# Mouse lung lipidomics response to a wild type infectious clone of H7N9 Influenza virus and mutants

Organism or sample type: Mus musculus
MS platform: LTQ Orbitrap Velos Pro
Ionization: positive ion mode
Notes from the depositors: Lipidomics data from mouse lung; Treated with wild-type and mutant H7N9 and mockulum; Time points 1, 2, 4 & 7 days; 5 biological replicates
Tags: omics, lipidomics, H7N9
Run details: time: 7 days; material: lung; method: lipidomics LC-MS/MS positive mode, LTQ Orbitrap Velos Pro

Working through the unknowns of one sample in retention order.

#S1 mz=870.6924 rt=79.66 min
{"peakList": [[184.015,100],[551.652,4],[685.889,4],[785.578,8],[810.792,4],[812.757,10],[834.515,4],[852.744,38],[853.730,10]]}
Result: A weak lead: PC 42:2, C50H97NO8P, [M]+.
Assigned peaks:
184.015 C7H7NO3P+

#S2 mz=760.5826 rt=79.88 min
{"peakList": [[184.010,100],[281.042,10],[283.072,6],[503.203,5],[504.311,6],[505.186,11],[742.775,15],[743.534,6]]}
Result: Ion formula C42H83NO8P+; adduct and structure open.

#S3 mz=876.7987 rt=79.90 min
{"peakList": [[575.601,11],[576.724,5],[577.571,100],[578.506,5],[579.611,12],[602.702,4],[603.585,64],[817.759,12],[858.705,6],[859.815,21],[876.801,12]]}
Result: Ion formula C55H106NO6+; adduct and structure open. A better scan would help confirm this.

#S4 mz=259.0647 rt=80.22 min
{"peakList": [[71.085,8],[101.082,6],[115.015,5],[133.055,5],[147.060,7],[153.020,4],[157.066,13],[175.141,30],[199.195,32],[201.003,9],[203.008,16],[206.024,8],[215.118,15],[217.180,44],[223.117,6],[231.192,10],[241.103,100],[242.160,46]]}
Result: By mass alone: 101.082 C3H9N4+, 71.085 C5H11+. No formula scored well. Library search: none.

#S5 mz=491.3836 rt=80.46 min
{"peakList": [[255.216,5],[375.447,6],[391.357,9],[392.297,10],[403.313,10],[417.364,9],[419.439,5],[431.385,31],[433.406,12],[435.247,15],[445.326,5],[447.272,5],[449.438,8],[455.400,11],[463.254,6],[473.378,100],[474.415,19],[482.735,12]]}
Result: Tentative composition C29H51N2O4+.

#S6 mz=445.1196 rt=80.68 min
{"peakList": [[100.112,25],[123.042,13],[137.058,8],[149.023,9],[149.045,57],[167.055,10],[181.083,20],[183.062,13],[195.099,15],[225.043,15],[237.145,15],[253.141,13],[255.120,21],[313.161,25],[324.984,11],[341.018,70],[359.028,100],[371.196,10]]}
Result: By mass alone: 100.112 C6H14N+. No formula scored well. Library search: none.

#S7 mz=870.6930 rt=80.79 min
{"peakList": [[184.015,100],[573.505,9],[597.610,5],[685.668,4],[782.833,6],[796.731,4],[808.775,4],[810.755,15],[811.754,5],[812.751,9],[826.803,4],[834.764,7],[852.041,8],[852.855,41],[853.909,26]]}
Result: A weak lead: PC 42:2, C50H97NO8P, [M]+.
Assigned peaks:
184.015 C7H7NO3P+
685.668 C43H89O5+

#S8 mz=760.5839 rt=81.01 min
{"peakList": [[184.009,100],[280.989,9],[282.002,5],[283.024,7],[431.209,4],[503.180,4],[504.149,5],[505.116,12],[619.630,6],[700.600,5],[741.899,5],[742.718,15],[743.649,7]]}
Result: Ion formula C42H83NO8P+; adduct and structure open.

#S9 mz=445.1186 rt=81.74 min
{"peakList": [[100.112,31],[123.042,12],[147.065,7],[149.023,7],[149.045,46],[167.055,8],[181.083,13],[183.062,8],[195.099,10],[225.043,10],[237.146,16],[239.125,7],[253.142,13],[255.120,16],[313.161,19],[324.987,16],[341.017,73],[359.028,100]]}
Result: By mass alone: 149.045 C5H9O5+, 100.112 C6H14N+. No formula scored well. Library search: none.

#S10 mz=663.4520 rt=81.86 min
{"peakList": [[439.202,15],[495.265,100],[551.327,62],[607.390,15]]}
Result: [M+H]+ of C42H63O4P, probably Tris(2,4-di-tert-butylphenyl)phosphate, CC(C)(C)c1ccc(OP(=O)(Oc2ccc(C(C)(C)C)cc2C(C)(C)C)Oc2ccc(C(C)(C)C)cc2C(C)(C)C)c(C(C)(C)C)c1. Class: Organic phosphoric acids and derivatives.
Ranked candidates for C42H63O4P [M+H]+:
Tris(2,4-di-tert-butylphenyl)phosphate, CC(C)(C)c1ccc(OP(=O)(Oc2ccc(C(C)(C)C)cc2C(C)(C)C)Oc2ccc(C(C)(C)C)cc2C(C)(C)C)c(C(C)(C)C)c1: 0.80
tris(3,5-ditert-butylphenyl) phosphate, CC(C)(C)c1cc(OP(=O)(Oc2cc(C(C)(C)C)cc(C(C)(C)C)c2)Oc2cc(C(C)(C)C)cc(C(C)(C)C)c2)cc(C(C)(C)C)c1: 0.04
not listed: 0.16
Assigned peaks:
439.202 C26H32O4P+
495.265 C30H40O4P+
551.327 C34H48O4P+
607.390 C38H56O4P+ loss of C4H8

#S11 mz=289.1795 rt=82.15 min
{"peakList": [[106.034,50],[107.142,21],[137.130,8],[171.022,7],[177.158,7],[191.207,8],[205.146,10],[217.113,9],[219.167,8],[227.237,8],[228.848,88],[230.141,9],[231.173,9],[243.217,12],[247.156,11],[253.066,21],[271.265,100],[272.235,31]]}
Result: Tentative composition C18H25O3+. A better scan would help confirm this. Much of the strong signal is not assigned to this ion.

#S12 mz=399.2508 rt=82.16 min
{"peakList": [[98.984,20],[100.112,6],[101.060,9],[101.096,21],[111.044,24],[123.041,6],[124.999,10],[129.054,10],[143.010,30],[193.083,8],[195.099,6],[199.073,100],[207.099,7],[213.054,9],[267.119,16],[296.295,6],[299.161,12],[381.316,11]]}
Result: Likely Tri(butoxyethyl)phosphate, CCCCOCCOP(=O)(OCCOCCCC)OCCOCCCC or a close isomer (C18H39O7P, [M+H]+). Class: Organic phosphoric acids and derivatives.
Ranked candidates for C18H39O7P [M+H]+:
Tri(butoxyethyl)phosphate, CCCCOCCOP(=O)(OCCOCCCC)OCCOCCCC: 0.41
not listed: 0.59
Assigned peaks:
98.984 H4O4P+
101.060 C5H9O2+
101.096 C6H13O+
111.044 C6H7O2+
124.999 C2H6O4P+
129.054 C6H9O3+
143.010 C2H8O5P+
199.073 C6H16O5P+
299.161 C12H28O6P+

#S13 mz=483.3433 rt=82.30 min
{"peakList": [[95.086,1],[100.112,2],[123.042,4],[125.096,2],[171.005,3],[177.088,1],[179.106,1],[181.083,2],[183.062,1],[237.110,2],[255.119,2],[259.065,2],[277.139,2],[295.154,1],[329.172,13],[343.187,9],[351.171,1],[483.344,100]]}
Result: Ion C29H48NaO4+, likely [M+Na]+ of C29H48O4; structure open. Class: Benzene and substituted derivatives.
Ranked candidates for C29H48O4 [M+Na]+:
Lexacalcitol, C=C1C(=CC=C2CCCC3(C)C2CCC3C(C)OCCCC(O)(CC)CC)CC(O)CC1O: 0.25
1-O-decyl 2-O-undecyl benzene-1,2-dicarboxylate, CCCCCCCCCCCOC(=O)c1ccccc1C(=O)OCCCCCCCCCC: 0.09
1-O-decyl 2-O-(9-methyldecyl) benzene-1,2-dicarboxylate, CCCCCCCCCCOC(=O)c1ccccc1C(=O)OCCCCCCCCC(C)C: 0.05
2-O-(8-methylnonyl) 1-O-undecyl benzene-1,2-dicarboxylate, CCCCCCCCCCCOC(=O)c1ccccc1C(=O)OCCCCCCCC(C)C: 0.05
2-O-decan-2-yl 1-O-undecyl benzene-1,2-dicarboxylate, CCCCCCCCCCCOC(=O)c1ccccc1C(=O)OC(C)CCCCCCCC: 0.05
not listed: 0.51
Assigned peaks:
95.086 C7H11+
123.042 C5H8NaO2+
125.096 C8H13O+
177.088 C9H14NaO2+
179.106 C11H15O2+
181.083 C8H14NaO3+
183.062 C7H12NaO4+
237.110 C11H18NaO4+
329.172 C18H26NaO4+
343.187 C19H28NaO4+
483.344 precursor

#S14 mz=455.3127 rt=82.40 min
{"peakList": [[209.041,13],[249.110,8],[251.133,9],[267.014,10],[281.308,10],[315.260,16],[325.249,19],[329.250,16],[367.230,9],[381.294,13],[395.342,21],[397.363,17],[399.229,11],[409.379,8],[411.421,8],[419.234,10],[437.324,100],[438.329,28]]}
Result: Tentative composition C27H44NaO4+. A better scan would help confirm this.

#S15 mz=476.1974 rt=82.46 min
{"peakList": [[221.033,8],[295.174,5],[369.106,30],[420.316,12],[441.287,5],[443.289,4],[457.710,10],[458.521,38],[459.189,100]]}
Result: Likely siloxane background ion. A better scan would help confirm this.

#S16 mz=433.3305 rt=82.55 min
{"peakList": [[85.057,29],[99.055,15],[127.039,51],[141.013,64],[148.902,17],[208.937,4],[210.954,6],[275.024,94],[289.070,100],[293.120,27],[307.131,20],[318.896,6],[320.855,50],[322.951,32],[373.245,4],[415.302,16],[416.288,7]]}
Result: Tentative composition C27H45O4+. This ion alone may not settle the call. Much of the strong signal is not assigned to this ion.

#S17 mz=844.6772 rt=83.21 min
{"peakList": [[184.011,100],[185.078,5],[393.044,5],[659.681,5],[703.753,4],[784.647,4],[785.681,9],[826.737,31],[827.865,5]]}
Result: Tentative composition C48H95NO8P+.

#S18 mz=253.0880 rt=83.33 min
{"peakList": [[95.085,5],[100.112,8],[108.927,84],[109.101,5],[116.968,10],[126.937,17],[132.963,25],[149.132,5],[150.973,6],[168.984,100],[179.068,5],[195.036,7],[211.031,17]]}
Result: By mass alone: 109.101 C8H13+. No formula scored well. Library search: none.

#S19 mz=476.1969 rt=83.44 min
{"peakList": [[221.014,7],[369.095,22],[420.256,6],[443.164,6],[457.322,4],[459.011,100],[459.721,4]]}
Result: Likely siloxane background ion. A better scan would help confirm this.

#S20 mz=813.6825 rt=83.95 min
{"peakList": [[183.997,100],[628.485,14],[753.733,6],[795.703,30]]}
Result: Tentative composition C47H94N2O6P+. Much of the strong signal is not assigned to this ion.

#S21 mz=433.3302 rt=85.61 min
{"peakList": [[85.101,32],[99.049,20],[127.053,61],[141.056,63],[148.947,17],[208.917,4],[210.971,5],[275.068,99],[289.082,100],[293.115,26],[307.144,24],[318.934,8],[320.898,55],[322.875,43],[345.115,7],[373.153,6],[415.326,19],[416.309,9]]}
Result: Tentative composition C27H45O4+. Much of the strong signal is not assigned to this ion.

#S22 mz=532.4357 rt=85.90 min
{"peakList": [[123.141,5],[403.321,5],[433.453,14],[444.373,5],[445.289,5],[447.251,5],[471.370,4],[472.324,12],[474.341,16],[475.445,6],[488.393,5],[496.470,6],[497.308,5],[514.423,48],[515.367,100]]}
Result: Tentative composition C33H58NO4+.

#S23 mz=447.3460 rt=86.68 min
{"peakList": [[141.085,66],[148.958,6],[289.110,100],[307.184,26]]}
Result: Tentative composition C28H47O4+. Much of the strong signal is not assigned to this ion.

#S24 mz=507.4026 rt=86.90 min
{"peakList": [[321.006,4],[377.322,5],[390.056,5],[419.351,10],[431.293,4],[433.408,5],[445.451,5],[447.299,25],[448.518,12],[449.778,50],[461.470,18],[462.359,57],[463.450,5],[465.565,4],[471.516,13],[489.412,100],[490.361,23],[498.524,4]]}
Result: Tentative composition C31H55O5+. A better scan would help confirm this. Much of the strong signal is not assigned to this ion.

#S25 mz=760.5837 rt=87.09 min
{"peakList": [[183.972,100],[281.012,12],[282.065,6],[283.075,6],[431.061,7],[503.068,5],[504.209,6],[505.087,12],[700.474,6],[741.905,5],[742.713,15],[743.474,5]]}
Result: Ion formula C42H83NO8P+; adduct and structure open. Much of the strong signal is not assigned to this ion.
